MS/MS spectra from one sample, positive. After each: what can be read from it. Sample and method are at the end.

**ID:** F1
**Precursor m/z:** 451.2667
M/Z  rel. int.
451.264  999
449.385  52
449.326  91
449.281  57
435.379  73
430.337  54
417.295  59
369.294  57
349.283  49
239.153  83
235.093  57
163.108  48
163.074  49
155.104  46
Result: Best ion formula, uncertain: C23H40NaO7+. Another ion of the same compound would help confirm this. Eluted at 5.1 min.

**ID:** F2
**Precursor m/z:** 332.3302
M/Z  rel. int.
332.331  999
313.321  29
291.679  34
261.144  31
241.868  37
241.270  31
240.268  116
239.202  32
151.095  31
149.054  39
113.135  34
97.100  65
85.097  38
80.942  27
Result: Tentatively Benzyl-dimethyl-tetradecylammonium, CCCCCCCCCCCCCC[N+](C)(C)Cc1ccccc1 or a related isomer (C23H42N, [M]+). Eluted at 5.1 min.

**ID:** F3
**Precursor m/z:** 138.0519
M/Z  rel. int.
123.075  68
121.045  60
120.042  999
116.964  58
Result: Precursor loses H2O to 120.042. Best ion formula, uncertain: C5H9NNaO2+. Eluted at 5.2 min.

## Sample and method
Species: Homo sapiens
MS platform: maXis
Clinical group: healthy
Material: skin
Dataset: DrugMetabolism
Repository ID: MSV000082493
